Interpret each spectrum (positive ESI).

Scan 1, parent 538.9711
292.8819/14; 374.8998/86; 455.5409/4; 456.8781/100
Reads as inorganic or metal-containing ion. tR 165 s.

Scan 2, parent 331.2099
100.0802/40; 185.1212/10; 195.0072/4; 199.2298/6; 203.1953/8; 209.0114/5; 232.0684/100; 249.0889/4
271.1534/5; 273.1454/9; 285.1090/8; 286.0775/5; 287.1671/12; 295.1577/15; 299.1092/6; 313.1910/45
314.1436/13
The ion is C15H32NaO6+. Another ion of the same compound would help confirm this. Much of the strong signal is not assigned to this ion. tR 176 s.

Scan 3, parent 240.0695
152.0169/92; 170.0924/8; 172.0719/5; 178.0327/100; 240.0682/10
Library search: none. Candidate ion formulas, none certain: C11H14NO3S+ 0.88. Top candidate: [M+H]+ of C11H13NO3S. Assuming C11H14NO3S+: fragments: 178.0327 C9H8NOS+, 152.0169 C7H6NOS+. tR 176 s.

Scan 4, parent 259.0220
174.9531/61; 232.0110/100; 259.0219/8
Tentative composition C11H11Cl2N2O+. What was isolated is the M+2 isotope of that ion. tR 197 s.

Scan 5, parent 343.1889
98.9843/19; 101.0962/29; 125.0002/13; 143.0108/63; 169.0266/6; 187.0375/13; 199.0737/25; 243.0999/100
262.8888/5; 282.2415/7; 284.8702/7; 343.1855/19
Tentatively bis(2-butoxyethyl) 2-hydroxyethyl phosphate, CCCCOCCOP(=O)(OCCO)OCCOCCCC (C14H31O7P, [M+H]+). Likely class: Organic phosphoric acids and derivatives. tR 220 s.
Peak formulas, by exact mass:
  98.9843 H4O4P+
  101.0962 C6H13O+
  125.0002 C2H6O4P+
  143.0108 C2H8O5P+
  169.0266 C4H10O5P+
  187.0375 C4H12O6P+
  199.0737 C6H16O5P+
  243.0999 C8H20O6P+
  343.1855 C14H32O7P+ precursor
Ranked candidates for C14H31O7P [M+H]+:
  60% bis(2-butoxyethyl) 2-hydroxyethyl phosphate, CCCCOCCOP(=O)(OCCO)OCCOCCCC
  5% CCCCOCCOCCOP(=O)(O)OCCOCCCC (in silico)
  35% not listed

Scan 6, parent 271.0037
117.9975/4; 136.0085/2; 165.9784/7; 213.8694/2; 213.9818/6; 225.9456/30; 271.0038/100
Reads as inorganic or metal-containing ion. tR 222 s.

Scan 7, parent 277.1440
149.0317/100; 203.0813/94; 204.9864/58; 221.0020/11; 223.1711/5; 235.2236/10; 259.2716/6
The ion is C16H21O4+. A better scan would help confirm this. Much of the strong signal is not assigned to this ion. tR 230 s.

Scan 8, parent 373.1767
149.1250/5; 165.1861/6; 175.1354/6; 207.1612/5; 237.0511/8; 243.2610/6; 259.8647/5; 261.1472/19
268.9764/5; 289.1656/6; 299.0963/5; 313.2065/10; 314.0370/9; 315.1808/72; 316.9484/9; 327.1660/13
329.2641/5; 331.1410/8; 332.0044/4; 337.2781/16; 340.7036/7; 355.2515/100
Tentative composition C20H25N2O5+. Much of the strong signal is not assigned to this ion. tR 243 s.

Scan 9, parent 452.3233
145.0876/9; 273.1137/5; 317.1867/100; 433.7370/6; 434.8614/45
The ion is C22H46NO8+. A better scan would help confirm this. Much of the strong signal is not assigned to this ion. tR 300 s.

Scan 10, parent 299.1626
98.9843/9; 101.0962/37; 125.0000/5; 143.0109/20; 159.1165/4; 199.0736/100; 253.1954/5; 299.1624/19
Tentatively Bis(2-butoxyethyl) hydrogen phosphate, CCCCOCCOP(=O)(O)OCCOCCCC (C12H27O6P, [M+H]+). Likely class: Organic phosphoric acids and derivatives. tR 362 s.
Peak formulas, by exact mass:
  98.9843 H4O4P+
  101.0962 C6H13O+
  125.0000 C2H6O4P+
  143.0109 C2H8O5P+
  159.1165 C12H15+
  199.0736 C6H16O5P+
  299.1624 C12H28O6P+ precursor
Ranked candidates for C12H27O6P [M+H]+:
  52% Bis(2-butoxyethyl) hydrogen phosphate, CCCCOCCOP(=O)(O)OCCOCCCC
  3% bis(1-butoxyethyl) hydrogen phosphate, CCCCOC(C)OP(=O)(O)OC(C)OCCCC
  45% not listed

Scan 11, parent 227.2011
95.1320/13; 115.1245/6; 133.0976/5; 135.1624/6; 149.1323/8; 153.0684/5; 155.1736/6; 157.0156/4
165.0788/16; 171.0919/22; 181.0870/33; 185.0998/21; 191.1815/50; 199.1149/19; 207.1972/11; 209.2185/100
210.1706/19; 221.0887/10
Tentative composition C14H27O2+. A better scan would help confirm this. Much of the strong signal is not assigned to this ion. tR 405 s.

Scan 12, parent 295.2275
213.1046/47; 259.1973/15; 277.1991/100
The ion is C18H31O3+. A better scan would help confirm this. Much of the strong signal is not assigned to this ion. tR 419 s.

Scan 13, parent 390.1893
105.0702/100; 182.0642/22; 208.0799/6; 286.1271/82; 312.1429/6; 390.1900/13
Tentative composition C25H28NOS+. tR 424 s.
Peak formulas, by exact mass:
  105.0702 C8H9+
  182.0642 C9H12NOS+
  208.0799 C11H14NOS+
  286.1271 C17H20NOS+
  312.1429 C19H22NOS+ loss of C6H6
  390.1900 C25H28NOS+ precursor

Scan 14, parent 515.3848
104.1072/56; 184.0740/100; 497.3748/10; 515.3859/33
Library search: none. Candidate ion formulas, none certain: C31H51N2O4+ 0.83. Top candidate: [M+H]+ of C31H50N2O4. Assuming C31H51N2O4+: fragment formulas: 497.3748 C31H49N2O3+, 104.1072 C5H14NO+. Precursor loses H2O to 497.3748. tR 435 s.

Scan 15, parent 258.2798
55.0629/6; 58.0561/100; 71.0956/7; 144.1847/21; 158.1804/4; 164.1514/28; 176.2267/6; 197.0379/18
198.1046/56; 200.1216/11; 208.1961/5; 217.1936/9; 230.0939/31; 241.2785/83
Tentative composition C16H36NO+. A better scan would help confirm this. Much of the strong signal is not assigned to this ion. tR 446 s.

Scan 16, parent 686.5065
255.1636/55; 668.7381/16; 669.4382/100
The ion is C34H72NO12+. A better scan would help confirm this. Much of the strong signal is not assigned to this ion. tR 448 s.

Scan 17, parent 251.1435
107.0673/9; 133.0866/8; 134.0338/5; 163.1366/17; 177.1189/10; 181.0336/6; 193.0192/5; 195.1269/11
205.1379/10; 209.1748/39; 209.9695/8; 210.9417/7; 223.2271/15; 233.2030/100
The ion is C18H19O+. A better scan would help confirm this. Much of the strong signal is not assigned to this ion. tR 513 s.

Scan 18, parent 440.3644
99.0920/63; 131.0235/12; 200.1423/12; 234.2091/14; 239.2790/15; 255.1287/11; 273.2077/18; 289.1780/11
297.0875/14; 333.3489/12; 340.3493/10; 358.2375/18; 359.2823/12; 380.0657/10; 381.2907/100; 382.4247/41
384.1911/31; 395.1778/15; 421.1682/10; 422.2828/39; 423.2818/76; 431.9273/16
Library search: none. Formula: undetermined. Precursor loses C3H9N to 381.2907. By mass alone: 99.0920 C5H11N2+. tR 566 s.

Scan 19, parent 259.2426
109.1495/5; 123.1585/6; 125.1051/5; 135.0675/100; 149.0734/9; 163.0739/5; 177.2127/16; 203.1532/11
The ion is C19H31+. A better scan would help confirm this. Much of the strong signal is not assigned to this ion. tR 587 s.

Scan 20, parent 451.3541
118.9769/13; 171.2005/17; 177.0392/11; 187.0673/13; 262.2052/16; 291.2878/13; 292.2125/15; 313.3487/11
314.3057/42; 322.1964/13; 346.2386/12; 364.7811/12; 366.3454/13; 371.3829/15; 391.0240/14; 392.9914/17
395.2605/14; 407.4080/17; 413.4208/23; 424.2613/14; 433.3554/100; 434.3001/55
Tentative composition C26H47N2O4+. A better scan would help confirm this. Much of the strong signal is not assigned to this ion. tR 587 s.

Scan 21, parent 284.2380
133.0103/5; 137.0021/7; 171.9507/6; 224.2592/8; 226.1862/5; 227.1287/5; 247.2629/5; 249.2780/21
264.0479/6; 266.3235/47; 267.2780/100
Tentative composition C20H30N+. A better scan would help confirm this. Much of the strong signal is not assigned to this ion. tR 616 s.

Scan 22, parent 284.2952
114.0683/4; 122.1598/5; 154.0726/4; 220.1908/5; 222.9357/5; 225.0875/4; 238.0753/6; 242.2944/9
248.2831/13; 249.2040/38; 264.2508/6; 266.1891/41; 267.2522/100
Tentative composition C18H38NO+. Much of the strong signal is not assigned to this ion. tR 627 s.

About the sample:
Sample origin: Homo sapiens
Mass spectrometer: LTQ Orbitrap Velos
Preparation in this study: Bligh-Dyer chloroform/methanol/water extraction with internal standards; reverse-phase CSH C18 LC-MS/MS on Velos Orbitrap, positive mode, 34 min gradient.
Material: cells
Strain: HEK293T-ACE2
Treatment: mock infection
Data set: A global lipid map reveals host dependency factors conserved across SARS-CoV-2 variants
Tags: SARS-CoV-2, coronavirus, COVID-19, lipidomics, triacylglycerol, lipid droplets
